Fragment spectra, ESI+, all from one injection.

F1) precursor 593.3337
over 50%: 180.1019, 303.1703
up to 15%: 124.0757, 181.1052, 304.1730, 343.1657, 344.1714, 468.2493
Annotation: Fragment formulas: 468.2493 C26H34N3O5+, 343.1657 C19H23N2O4+, 303.1703 C17H23N2O3+, 180.1019 C10H14NO2+. [M+H]+ of C33H44N4O6; best candidate, uncertain: Urobilinogen, CCC1=C(C)C(Cc2[nH]c(Cc3[nH]c(CC4NC(=O)C(C)=C4CC)c(C)c3CCC(=O)O)c(CCC(=O)O)c2C)NC1=O. Likely class: Tetrapyrroles and derivatives. Retention 5.4 min.
Possible structures for C33H44N4O6 [M+H]+ (probability): Urobilinogen, CCC1=C(C)C(Cc2[nH]c(Cc3[nH]c(CC4NC(=O)C(C)=C4CC)c(C)c3CCC(=O)O)c(CCC(=O)O)c2C)NC1=O, p=0.65 | CCC1=C(C)C(Cc2[nH]c(Cc3[nH]c(CC4NC(=O)C(CC)=C4C)c(C)c3CCC(=O)O)c(CCC(=O)O)c2C)NC1=O, p=0.06 | something else, p=0.29

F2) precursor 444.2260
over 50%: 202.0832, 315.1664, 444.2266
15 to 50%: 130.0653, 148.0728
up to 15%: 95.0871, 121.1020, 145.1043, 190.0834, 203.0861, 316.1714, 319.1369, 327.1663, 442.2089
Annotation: Main product ions: 202.0832 C10H13NNaO2+, 148.0728 C7H11NNaO+, 130.0653 C9H8N+. Tentative composition C25H31N3NaO3+. Retention 5.3 min.

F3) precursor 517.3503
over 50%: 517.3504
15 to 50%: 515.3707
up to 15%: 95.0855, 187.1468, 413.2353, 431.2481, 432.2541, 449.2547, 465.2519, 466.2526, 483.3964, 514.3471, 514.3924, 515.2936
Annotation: Tentative composition C29H50NaO6+. Retention 5.7 min.

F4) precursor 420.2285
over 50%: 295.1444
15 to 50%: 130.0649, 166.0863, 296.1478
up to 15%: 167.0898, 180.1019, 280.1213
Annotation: Peaks explained: 295.1444 C18H19N2O2+, 166.0863 C9H12NO2+, 130.0649 C9H8N+. Tentative composition C25H30N3O3+. Retention 5.2 min.

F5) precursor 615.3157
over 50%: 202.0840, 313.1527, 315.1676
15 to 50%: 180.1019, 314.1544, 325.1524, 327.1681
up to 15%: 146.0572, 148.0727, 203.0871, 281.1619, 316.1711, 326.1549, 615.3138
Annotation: Peaks explained: 325.1524 C17H22N2NaO3+, 315.1676 C16H24N2NaO3+, 313.1527 C16H22N2NaO3+, 202.0840 C10H13NNaO2+. [M+Na]+ of C33H44N4O6; best candidate, uncertain: Urobilinogen, CCC1=C(C)C(Cc2[nH]c(Cc3[nH]c(CC4NC(=O)C(C)=C4CC)c(C)c3CCC(=O)O)c(CCC(=O)O)c2C)NC1=O. Likely class: Tetrapyrroles and derivatives. Retention 5.5 min.
Possible structures for C33H44N4O6 [M+Na]+ (probability): Urobilinogen, CCC1=C(C)C(Cc2[nH]c(Cc3[nH]c(CC4NC(=O)C(C)=C4CC)c(C)c3CCC(=O)O)c(CCC(=O)O)c2C)NC1=O, p=0.57 | CCC1=C(C)C(Cc2[nH]c(Cc3[nH]c(CC4NC(=O)C(CC)=C4C)c(C)c3CCC(=O)O)c(CCC(=O)O)c2C)NC1=O, p=0.16 | something else, p=0.27

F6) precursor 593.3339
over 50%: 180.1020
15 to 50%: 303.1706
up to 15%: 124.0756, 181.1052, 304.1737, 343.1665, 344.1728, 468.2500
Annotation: [M+H]+ of C33H44N4O6; best candidate, uncertain: Urobilinogen, CCC1=C(C)C(Cc2[nH]c(Cc3[nH]c(CC4NC(=O)C(C)=C4CC)c(C)c3CCC(=O)O)c(CCC(=O)O)c2C)NC1=O. Retention 5.4 min.
Possible structures for C33H44N4O6 [M+H]+ (probability): Urobilinogen, CCC1=C(C)C(Cc2[nH]c(Cc3[nH]c(CC4NC(=O)C(C)=C4CC)c(C)c3CCC(=O)O)c(CCC(=O)O)c2C)NC1=O, p=0.65 | CCC1=C(C)C(Cc2[nH]c(Cc3[nH]c(CC4NC(=O)C(CC)=C4C)c(C)c3CCC(=O)O)c(CCC(=O)O)c2C)NC1=O, p=0.06 | something else, p=0.29

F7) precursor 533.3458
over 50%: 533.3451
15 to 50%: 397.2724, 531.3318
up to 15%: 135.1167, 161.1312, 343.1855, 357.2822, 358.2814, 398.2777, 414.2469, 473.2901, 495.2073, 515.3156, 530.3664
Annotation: Tentative composition C29H50NaO7+. A better scan would help confirm this. Retention 5.3 min.

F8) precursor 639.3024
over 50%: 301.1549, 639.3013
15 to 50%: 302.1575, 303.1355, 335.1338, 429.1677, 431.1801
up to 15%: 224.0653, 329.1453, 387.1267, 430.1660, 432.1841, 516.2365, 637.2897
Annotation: Formula candidates: C33H43N4O9+ (score 0.20, explains 91%). Retention 5.4 min.

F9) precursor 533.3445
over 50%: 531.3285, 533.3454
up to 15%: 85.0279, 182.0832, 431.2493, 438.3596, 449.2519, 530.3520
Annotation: Tentative composition C29H50NaO7+. A better scan would help confirm this. Retention 5.4 min.

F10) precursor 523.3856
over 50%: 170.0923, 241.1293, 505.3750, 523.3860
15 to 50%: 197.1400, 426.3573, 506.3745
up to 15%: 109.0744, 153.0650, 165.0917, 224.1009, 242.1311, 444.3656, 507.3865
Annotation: Neutral losses: H2O to 505.3750. Likely formula C28H50N4O5 ([M+H]+, ion C28H51N4O5+). Retention 5.4 min.
Possible structures for C28H50N4O5 [M+H]+ (probability): CCCCCCC(O)CCCCCCCCCCC(=O)NCCC(=O)NC(Cc1cncn1C)C(=O)O (in silico), p=0.22 | something else, p=0.78

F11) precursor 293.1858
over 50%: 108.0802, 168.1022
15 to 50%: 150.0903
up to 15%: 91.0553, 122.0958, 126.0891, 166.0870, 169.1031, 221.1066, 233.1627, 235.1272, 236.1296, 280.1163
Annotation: By mass alone: 168.1022 C9H14NO2+, 122.0958 C8H12N+, 108.0802 C7H10N+. Formula candidates: C16H25N2O3+ (score 0.55, explains 43%). The first would be C16H24N2O3 as [M+H]+. Retention 5.3 min.

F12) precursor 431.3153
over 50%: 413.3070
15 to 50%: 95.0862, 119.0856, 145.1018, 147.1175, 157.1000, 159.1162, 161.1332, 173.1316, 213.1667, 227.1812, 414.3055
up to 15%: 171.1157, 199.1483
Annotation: Composition C27H43O4+; not identified further. A better scan would help confirm this. Retention 5.4 min.

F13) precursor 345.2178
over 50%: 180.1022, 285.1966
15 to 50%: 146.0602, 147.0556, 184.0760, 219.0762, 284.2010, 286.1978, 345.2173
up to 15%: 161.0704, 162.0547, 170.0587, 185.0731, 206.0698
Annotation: Neutral losses: C2H4O2 to 285.1966. Likely formula C20H28N2O3 ([M+H]+, ion C20H29N2O3+). A better scan would help confirm this. Retention 5.5 min.

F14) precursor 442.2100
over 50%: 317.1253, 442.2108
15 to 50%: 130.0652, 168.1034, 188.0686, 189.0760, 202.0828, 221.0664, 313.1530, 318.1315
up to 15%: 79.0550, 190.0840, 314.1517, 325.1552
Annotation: Likely formula C25H29N3O3 ([M+Na]+, ion C25H29N3NaO3+). Retention 5.2 min.

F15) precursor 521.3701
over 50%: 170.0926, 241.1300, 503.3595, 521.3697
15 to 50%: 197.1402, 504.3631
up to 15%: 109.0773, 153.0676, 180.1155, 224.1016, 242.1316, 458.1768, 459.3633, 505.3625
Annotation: Neutral losses: H2O to 503.3595. Likely formula C28H48N4O5 ([M+H]+, ion C28H49N4O5+). A better scan would help confirm this. Retention 5.2 min.
Possible structures for C28H48N4O5 [M+H]+ (probability): CCCCCCC(O)CC=CCCCCCCCC(=O)NCCC(=O)NC(Cc1cncn1C)C(=O)O (in silico), p=0.13 | something else, p=0.87

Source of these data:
Species: Acinonyx jubatus
Mass spectrometer: maXis
This injection: treatment: diet change to new meat diet; time: Day 7; health: healthy; material: feces; method: C18 positive ESI maXis
Project: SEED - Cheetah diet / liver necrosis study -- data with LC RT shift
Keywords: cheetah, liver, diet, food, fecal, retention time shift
